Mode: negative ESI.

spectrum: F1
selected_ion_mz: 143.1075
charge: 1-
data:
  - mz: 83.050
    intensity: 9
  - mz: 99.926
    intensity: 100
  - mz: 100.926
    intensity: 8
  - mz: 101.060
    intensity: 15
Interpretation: Likely formula C8H16O2 ([M-H]-, ion C8H15O2-). Much of the strong signal is not assigned to this ion. Eluted at 14.1 min. Energy setting: 40.

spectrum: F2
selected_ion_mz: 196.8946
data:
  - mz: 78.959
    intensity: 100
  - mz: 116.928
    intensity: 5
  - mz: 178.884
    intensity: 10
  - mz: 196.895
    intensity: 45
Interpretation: Reads as inorganic or metal-containing ion. The spectrum may be mixed. Eluted at 14.3 min. Energy setting: 40.

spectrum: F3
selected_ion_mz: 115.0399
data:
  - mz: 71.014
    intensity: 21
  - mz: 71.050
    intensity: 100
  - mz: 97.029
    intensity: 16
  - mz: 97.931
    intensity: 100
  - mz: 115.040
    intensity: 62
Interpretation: Likely formula C5H8O3 ([M-H]-, ion C5H7O3-). The spectrum may be mixed. Eluted at 14.2 min. Energy setting: 40.
Fragment ions: 115.040 = precursor; 97.029 = C5H5O2-; 71.050 = C4H7O-; 71.014 = C3H3O2-
Possible structures for C5H8O3 [M-H]- (probability): 0.15 5-oxopentanoate, O=CCCCC(=O)O; 0.07 4-hydroxypent-2-enoic acid, CC(O)C=CC(=O)O; 0.07 3-hydroxypent-3-enoic acid, CC=C(O)CC(=O)O; 0.71 none of these

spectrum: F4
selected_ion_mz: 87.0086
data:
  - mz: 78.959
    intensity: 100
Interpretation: Tentative composition C3H3O3-. Much of the strong signal is not assigned to this ion. The spectrum may be mixed. Eluted at 14.1 min. Energy setting: 40.

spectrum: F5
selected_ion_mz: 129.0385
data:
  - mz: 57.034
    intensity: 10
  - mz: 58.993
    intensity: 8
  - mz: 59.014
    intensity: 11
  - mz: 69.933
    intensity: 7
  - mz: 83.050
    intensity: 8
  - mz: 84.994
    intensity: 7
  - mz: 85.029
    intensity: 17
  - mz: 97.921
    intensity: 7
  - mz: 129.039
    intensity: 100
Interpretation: Tentative composition C5H6NO3-. The selected precursor is its M+1 isotope peak. The spectrum may be mixed. Eluted at 14.1 min. Energy setting: 40.

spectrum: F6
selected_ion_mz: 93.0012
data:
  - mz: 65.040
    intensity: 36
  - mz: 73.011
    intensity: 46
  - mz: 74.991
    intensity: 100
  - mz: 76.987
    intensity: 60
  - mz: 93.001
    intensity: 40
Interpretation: Tentative composition C2H5O2S-. This ion alone may not settle the call. The spectrum may be mixed. Eluted at 14.0 min. Energy setting: 40.

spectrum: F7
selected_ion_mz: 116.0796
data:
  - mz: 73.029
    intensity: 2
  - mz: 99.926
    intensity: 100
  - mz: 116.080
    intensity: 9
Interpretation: Tentative composition C6H11O2-. The selected precursor is its M+1 isotope peak. Eluted at 14.1 min. Energy setting: 40.

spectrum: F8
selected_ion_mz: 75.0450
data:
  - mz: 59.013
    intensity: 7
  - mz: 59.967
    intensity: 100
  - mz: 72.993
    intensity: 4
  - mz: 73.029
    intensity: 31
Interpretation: Likely formula C3H8O2 ([M-H]-, ion C3H7O2-). The spectrum may be mixed. Eluted at 14.3 min. Energy setting: 40.

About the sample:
MS platform: Thermo Q Exactive HF-X Orbitrap
Method: data-dependent MS/MS, negative mode
Run type: pooled QC
Sample metadata: chromatography: HILIC; SeQuant ZIC- pHILIC (150 x 2.1mm,5um); material: Brain
Data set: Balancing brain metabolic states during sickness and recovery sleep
